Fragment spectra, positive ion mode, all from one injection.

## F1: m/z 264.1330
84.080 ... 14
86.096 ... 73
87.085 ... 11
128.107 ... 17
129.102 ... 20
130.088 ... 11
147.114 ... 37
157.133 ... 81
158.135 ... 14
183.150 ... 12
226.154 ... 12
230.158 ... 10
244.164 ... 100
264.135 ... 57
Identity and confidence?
Fragments with one fitting formula: 130.088 C6H12NO2+, 86.096 C5H12N+, 84.080 C5H10N+. Eluted at 67 s.

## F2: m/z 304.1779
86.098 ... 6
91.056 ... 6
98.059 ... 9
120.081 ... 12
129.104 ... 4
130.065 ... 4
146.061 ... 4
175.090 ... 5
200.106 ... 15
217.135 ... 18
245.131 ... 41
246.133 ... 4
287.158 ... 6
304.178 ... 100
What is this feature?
The ion is C15H22N5O2+. Eluted at 53 s.
Assigned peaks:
- 304.178 precursor
- 217.135 C13H17N2O+ (loss of C2H5N3O)
- 200.106 C13H14NO+
- 146.061 C9H8NO+
- 130.065 C9H8N+
- 120.081 C8H10N+
- 98.059 C5H8NO+
- 91.056 C7H7+
- 86.098 C5H12N+

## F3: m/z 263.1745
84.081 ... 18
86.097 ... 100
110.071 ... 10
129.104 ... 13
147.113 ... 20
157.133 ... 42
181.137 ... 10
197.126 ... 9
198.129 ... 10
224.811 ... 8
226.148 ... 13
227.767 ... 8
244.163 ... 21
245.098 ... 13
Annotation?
Fragments with one fitting formula: 86.097 C5H12N+, 84.081 C5H10N+. Ranked ion formulas (unconfirmed): C15H23N2O2+ (score 0.32, explains 54%). Eluted at 80 s.

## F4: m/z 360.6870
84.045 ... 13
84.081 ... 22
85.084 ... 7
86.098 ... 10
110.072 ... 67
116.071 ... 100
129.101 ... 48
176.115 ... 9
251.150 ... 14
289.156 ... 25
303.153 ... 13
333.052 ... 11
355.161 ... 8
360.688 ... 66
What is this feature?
Fragments with one fitting formula: 116.071 C5H10NO2+, 86.098 C5H12N+, 84.081 C5H10N+, 84.045 C4H6NO+. Eluted at 92 s.

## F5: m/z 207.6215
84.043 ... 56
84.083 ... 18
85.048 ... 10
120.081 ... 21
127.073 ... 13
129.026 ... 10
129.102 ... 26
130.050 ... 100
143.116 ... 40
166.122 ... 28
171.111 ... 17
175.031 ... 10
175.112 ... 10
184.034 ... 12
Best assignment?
No confident match or formula. Eluted at 73 s.

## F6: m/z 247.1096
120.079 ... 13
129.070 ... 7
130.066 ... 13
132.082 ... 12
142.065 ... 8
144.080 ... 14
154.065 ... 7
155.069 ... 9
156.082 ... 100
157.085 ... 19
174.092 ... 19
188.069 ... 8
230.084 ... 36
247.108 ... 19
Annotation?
C13H15N2O3+; most likely C13H14N2O3 as [M+H]+. No structure assigned. Eluted at 85 s.

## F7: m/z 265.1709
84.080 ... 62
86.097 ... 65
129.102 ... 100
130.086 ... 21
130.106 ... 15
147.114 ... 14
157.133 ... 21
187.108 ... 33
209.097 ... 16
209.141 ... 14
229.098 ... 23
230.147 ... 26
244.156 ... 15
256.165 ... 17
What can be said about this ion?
Fragments with one fitting formula: 86.097 C5H12N+, 84.080 C5H10N+. Eluted at 64 s.

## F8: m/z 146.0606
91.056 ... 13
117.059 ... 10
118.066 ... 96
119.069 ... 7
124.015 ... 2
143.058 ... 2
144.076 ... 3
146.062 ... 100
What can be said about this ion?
Precursor loses CO to 118.066. Ranked ion formulas (unconfirmed): C9H8NO+ (score 0.92, explains 46%). If C9H8NO+: peaks explained: 118.066 C8H8N+, 91.056 C7H7+. Eluted at 55 s.

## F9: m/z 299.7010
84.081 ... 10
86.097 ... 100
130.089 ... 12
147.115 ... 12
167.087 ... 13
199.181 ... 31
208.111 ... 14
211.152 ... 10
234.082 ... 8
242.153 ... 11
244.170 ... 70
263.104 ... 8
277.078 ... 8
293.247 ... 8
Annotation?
Fragments with one fitting formula: 86.097 C5H12N+, 84.081 C5H10N+. Eluted at 70 s.

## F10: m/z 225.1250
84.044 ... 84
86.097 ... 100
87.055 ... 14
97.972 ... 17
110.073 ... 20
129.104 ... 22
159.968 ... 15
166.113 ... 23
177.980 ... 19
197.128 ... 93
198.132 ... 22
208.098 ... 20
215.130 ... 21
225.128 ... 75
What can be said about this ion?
Precursor loses NH3 to 208.098, CO to 197.128. Ranked ion formulas (unconfirmed): C11H17N2O3+ (score 0.60, explains 47%). The first would be C11H16N2O3 as [M+H]+. If C11H17N2O3+: fragment formulas: 208.098 C11H14NO3+, 197.128 C10H17N2O2+, 129.104 C6H13N2O+, 87.055 C3H7N2O+, 86.097 C5H12N+, 84.044 C4H6NO+. Eluted at 69 s.

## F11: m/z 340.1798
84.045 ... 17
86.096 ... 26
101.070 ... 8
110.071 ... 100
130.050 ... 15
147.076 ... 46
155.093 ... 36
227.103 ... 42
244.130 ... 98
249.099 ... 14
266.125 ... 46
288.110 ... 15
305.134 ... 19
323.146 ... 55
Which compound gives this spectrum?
[M+H]+ of C18H21N5O2; a weak lead is Alogliptin, Cn1c(=O)cc(N2CCCC(N)C2)n(Cc2ccccc2C#N)c1=O or something close to it. A better scan would help confirm this. Eluted at 59 s.
Chance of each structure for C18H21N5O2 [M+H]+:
- Alogliptin, Cn1c(=O)cc(N2CCCC(N)C2)n(Cc2ccccc2C#N)c1=O (0.38)
- other (0.62)
Assigned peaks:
- 266.125 C16H16N3O+ (loss of C2H6N2O)
- 155.093 C6H11N4O+
- 110.071 C5H8N3+
- 101.070 C4H9N2O+
- 86.096 C5H12N+
- 84.045 C4H6NO+

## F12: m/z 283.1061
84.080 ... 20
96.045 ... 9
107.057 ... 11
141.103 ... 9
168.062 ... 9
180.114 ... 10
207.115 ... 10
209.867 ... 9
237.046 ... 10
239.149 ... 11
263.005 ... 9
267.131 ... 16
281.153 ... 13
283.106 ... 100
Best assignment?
Ion formula probably C14H16N2NaO3+. This ion alone may not settle the call. Eluted at 88 s.

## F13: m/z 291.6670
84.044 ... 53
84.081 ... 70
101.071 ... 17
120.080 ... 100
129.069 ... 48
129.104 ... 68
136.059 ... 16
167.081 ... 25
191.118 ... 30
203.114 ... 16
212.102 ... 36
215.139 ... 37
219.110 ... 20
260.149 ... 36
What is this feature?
Fragments with one fitting formula: 84.081 C5H10N+. Eluted at 51 s.

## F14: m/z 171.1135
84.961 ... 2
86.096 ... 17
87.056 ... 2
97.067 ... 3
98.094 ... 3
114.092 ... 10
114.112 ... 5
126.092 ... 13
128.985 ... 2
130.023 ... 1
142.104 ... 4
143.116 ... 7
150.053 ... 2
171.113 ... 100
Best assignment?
The ion is C8H15N2O2+. A better scan would help confirm this. Eluted at 65 s.
Chance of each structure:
- Gly-Leu, CC(C)CC(NC(=O)CN)C(=O)O as [M+H-H2O]+ (0.23)
- Levetiracetam, CCC(C(N)=O)N1CCCC1=O as [M+H]+ (0.05)
- 3-butylpiperazine-2,5-dione, CCCCC1NC(=O)CNC1=O as [M+H]+ (0.03)
- other (0.69)
Assigned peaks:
- 171.113 precursor
- 143.116 C7H15N2O+ (loss of CO)
- 126.092 C7H12NO+ (loss of CH3NO)
- 114.092 C6H12NO+ (loss of C2H3NO)
- 87.056 C3H7N2O+ (loss of C5H8O)
- 86.096 C5H12N+ (loss of C3H3NO2)

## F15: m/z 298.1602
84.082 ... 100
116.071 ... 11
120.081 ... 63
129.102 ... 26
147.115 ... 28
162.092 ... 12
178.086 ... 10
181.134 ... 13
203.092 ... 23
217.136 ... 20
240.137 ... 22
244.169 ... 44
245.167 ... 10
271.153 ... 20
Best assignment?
Fragments with one fitting formula: 120.081 C8H10N+, 116.071 C5H10NO2+, 84.082 C5H10N+. Eluted at 76 s.

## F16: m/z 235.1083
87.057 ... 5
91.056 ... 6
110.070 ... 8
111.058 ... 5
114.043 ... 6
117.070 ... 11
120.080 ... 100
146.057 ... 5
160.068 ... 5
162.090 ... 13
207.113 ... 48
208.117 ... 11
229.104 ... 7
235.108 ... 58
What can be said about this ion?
C12H15N2O3+; most likely C12H14N2O3 as [M+H]+. No structure assigned. Eluted at 65 s.
Chance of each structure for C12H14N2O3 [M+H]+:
- CYCLO(-PHE-SER), O=C1NC(Cc2ccccc2)C(=O)NC1CO (0.08)
- CC(=N)C(=O)NC(Cc1ccccc1)C(=O)O (in silico) (0.03)
- other (0.89)
Assigned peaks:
- 235.108 precursor
- 207.113 C11H15N2O2+ (loss of CO)
- 162.090 C10H12NO+ (loss of C2H3NO2)
- 120.080 C8H10N+
- 117.070 C9H9+

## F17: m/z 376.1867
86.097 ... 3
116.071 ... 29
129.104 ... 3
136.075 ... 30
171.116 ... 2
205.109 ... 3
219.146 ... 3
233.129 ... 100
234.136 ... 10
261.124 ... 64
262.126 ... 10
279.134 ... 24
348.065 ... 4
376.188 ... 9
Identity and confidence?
[M+H]+ of C19H25N3O5; probably Pro-Tyr-Pro, O=C(NC(Cc1ccc(O)cc1)C(=O)N1CCCC1C(=O)O)C1CCCN1 or a near isomer. Eluted at 74 s.
Chance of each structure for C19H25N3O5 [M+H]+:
- Pro-Tyr-Pro, O=C(NC(Cc1ccc(O)cc1)C(=O)N1CCCC1C(=O)O)C1CCCN1 (0.74)
- other (0.26)
Assigned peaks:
- 376.188 precursor
- 279.134 C14H19N2O4+ (loss of C5H7NO)
- 261.124 C14H17N2O3+
- 233.129 C13H17N2O2+
- 136.075 C8H10NO+
- 116.071 C5H10NO2+

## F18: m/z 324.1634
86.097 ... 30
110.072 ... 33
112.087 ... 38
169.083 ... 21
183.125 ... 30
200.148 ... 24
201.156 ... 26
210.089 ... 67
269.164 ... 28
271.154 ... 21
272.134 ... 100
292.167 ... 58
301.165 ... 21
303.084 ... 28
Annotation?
Fragments with one fitting formula: 86.097 C5H12N+. Eluted at 61 s.

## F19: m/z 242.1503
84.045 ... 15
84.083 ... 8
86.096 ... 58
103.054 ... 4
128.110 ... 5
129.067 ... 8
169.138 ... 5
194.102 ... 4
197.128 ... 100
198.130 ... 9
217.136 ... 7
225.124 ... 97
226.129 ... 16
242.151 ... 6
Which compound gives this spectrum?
[M+H]+ of C11H19N3O3; a weak lead is CC(C)CC1NC(=O)C(CCC(N)=O)NC1=O or something close to it. Eluted at 66 s.
Chance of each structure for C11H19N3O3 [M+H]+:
- CC(C)CC1NC(=O)C(CCC(N)=O)NC1=O (0.60)
- 3-(5-butan-2-yl-3,6-dioxopiperazin-2-yl)propanamide, CCC(C)C1NC(=O)C(CCC(N)=O)NC1=O (in silico) (0.03)
- other (0.37)
Assigned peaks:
- 242.151 precursor
- 225.124 C11H17N2O3+ (loss of NH3)
- 197.128 C10H17N2O2+ (loss of CH3NO)
- 129.067 C5H9N2O2+
- 103.054 C8H7+
- 86.096 C5H12N+
- 84.045 C4H6NO+

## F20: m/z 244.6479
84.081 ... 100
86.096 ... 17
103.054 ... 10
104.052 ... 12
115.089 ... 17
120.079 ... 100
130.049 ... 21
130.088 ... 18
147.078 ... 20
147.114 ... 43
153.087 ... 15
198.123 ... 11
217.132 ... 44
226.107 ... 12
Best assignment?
Unassigned. Eluted at 64 s.

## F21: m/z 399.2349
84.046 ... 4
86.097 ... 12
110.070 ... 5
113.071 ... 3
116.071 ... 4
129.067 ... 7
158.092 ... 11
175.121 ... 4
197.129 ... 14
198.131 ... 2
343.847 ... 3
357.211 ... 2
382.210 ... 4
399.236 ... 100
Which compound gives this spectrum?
[M+H]+ of C17H30N6O5; probably Pyroglutamylisoleucylarginine, CCC(C)C(NC(=O)C1CCC(=O)N1)C(=O)NC(CCCN=C(N)N)C(=O)O or a near isomer. Eluted at 52 s.
Chance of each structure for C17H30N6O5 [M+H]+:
- Pyroglutamylisoleucylarginine, CCC(C)C(NC(=O)C1CCC(=O)N1)C(=O)NC(CCCN=C(N)N)C(=O)O (0.20)
- CC(C)CC(NC(=O)C1CCC(=O)N1)C(=O)NC(CCCN=C(N)N)C(=O)O (0.15)
- other (0.65)
Assigned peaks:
- 399.236 precursor
- 382.210 C17H28N5O5+ (loss of NH3)
- 357.211 C16H29N4O5+ (loss of CH2N2)
- 197.129 C10H17N2O2+
- 175.121 C11H15N2+
- 158.092 C6H12N3O2+
- 116.071 C5H10NO2+
- 113.071 C5H9N2O+
- 110.070 C5H8N3+
- 86.097 C5H12N+

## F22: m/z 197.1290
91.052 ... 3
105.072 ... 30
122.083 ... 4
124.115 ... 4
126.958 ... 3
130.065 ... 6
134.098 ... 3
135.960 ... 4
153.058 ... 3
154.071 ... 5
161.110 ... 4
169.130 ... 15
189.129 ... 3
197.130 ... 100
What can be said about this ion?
Ion formula probably C10H17N2O2+. Eluted at 89 s.

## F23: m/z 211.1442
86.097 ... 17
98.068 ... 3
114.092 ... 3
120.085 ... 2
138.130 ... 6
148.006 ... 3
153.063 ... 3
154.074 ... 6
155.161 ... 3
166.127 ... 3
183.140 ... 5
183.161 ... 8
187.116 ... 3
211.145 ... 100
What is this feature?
Ion formula probably C11H19N2O2+. Possibly formed in the source. Eluted at 75 s.

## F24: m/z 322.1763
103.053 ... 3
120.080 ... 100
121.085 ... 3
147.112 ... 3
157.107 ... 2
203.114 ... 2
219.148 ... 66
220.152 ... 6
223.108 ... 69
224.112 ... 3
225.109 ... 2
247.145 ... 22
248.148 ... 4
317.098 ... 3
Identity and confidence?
[M+H]+ of C16H23N3O4; probably Val-Phe-Gly, CC(C)C(N)C(=O)NC(Cc1ccccc1)C(=O)NCC(=O)O or a near isomer. Eluted at 80 s.
Chance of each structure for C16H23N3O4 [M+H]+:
- Val-Phe-Gly, CC(C)C(N)C(=O)NC(Cc1ccccc1)C(=O)NCC(=O)O (0.78)
- other (0.22)
Assigned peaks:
- 247.145 C14H19N2O2+ (loss of C2H5NO2)
- 223.108 C11H15N2O3+ (loss of C5H9NO)
- 219.148 C13H19N2O+
- 120.080 C8H10N+

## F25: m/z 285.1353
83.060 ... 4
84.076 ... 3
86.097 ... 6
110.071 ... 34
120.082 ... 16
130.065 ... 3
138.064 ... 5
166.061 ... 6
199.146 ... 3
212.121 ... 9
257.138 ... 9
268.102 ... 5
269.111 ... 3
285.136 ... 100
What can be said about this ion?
[M+H]+ of C15H16N4O2; a weak lead is CYCLO(-HIS-PHE), O=C1NC(Cc2cnc[nH]2)C(=O)NC1Cc1ccccc1 or something close to it. Eluted at 53 s.
Chance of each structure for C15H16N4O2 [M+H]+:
- CYCLO(-HIS-PHE), O=C1NC(Cc2cnc[nH]2)C(=O)NC1Cc1ccccc1 (0.59)
- other (0.41)
Assigned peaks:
- 285.136 precursor
- 257.138 C14H17N4O+ (loss of CO)
- 166.061 C7H8N3O2+
- 138.064 C6H8N3O+
- 130.065 C9H8N+
- 120.082 C8H10N+
- 110.071 C5H8N3+
- 86.097 C5H12N+
- 83.060 C4H7N2+

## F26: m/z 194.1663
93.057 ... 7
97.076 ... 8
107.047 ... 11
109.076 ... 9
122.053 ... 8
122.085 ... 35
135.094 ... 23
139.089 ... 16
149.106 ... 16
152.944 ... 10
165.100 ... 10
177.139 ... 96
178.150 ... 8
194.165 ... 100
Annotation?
C11H20N3+; most likely C11H19N3 as [M+H]+. No structure assigned. A better scan would help confirm this. Eluted at 88 s.
Assigned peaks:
- 194.165 precursor
- 177.139 C11H17N2+ (loss of NH3)
- 149.106 C9H13N2+ (loss of C2H7N)
- 109.076 C6H9N2+ (loss of C5H11N)
- 97.076 C5H9N2+ (loss of C6H11N)

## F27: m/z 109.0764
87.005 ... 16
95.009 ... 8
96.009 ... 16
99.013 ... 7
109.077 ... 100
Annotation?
Ion formula probably C6H9N2+. A better scan would help confirm this. Eluted at 82 s.

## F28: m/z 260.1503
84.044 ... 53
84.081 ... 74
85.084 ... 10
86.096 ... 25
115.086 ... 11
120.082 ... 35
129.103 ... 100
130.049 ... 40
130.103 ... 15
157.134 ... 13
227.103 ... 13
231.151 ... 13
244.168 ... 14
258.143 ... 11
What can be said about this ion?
Fragments with one fitting formula: 115.086 C5H11N2O+, 86.096 C5H12N+, 84.081 C5H10N+, 84.044 C4H6NO+. Ranked ion formulas (unconfirmed): C13H18N5O+ (score 0.45, explains 63%). Eluted at 60 s.

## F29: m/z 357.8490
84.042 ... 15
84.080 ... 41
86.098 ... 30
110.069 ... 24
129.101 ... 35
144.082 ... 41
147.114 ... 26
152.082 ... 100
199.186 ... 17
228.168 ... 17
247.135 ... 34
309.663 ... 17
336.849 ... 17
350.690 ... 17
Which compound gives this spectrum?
Fragments with one fitting formula: 84.080 C5H10N+. Eluted at 82 s.

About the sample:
Study organism: Escherichia coli
Acquired on: maXis 4G
Preparation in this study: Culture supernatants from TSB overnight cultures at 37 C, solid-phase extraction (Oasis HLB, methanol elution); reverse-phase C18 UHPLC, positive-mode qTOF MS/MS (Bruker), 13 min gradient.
Medium: tryptic soy broth
Extract: solid-phase extraction, methanol eluate
Material: culture supernatant
Study: AMG Bloom Attack
MassIVE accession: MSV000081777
